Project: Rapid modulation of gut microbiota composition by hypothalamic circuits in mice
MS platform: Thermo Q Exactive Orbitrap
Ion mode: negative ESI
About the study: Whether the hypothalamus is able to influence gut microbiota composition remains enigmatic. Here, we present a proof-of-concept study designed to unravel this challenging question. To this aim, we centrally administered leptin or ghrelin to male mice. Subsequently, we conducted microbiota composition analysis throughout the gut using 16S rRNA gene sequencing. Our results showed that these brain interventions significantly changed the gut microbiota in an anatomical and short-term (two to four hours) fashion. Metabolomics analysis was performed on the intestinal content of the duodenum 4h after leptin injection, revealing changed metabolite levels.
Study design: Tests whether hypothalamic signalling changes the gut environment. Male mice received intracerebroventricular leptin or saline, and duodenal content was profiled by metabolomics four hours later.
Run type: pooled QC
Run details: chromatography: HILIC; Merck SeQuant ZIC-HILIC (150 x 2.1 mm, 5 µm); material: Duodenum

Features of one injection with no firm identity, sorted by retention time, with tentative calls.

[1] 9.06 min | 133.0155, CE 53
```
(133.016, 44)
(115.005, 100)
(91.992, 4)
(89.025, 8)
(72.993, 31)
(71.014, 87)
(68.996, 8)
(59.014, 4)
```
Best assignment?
Mass differences fit H2O to 115.005, C2H4O2 to 72.993. Low-mass fragments fit 72.993 C2HO3-, 71.014 C3H3O2-.

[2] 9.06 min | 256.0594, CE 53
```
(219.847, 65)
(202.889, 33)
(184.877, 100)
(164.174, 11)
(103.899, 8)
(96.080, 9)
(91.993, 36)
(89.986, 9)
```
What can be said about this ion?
Likely inorganic or metal-containing ion. A better scan would help confirm this. Estimated probability 0.78.

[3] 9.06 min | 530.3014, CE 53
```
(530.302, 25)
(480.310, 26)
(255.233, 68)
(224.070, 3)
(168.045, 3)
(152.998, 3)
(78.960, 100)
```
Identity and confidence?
Likely the lipid LPC 16:0 (C24H50NO7P, [M+Cl]-). Estimated probability 0.81.
Annotated peaks: 255.233: C16H31O2- | 530.302: C24H50ClNO7P- (precursor)

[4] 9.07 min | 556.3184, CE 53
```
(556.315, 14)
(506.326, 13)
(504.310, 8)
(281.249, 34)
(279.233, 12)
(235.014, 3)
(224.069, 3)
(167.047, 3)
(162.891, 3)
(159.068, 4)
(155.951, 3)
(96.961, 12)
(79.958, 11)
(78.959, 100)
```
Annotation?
Ranked ion formulas (unconfirmed): C25H52NO8P2- 0.36.

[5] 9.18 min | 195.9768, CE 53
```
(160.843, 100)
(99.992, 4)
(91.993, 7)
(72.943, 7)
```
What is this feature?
Likely inorganic or metal-containing ion. Estimated probability 0.80.

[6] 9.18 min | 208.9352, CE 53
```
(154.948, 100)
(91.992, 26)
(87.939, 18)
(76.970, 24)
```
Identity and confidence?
Likely inorganic or metal-containing ion. Estimated probability 0.65.

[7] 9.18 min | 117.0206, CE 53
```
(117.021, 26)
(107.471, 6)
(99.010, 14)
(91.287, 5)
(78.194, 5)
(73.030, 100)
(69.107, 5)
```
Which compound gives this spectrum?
Tentative composition C5HN4-. Another ion of the same compound would help confirm this.

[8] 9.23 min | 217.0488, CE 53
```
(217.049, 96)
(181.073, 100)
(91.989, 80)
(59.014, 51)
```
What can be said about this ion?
[M+Cl]- of C6H14O6; probably Mannitol, OCC(O)C(O)C(O)C(O)CO or a near isomer. Estimated probability 0.74. The spectrum may be mixed.
Annotated peaks: 59.014: C2H3O2- | 181.073: C6H13O6- | 217.049: C6H14ClO6- (precursor)
Chance of each structure for C6H14O6 [M+Cl]-: 74% Mannitol, OCC(O)C(O)C(O)C(O)CO | 26% none of these
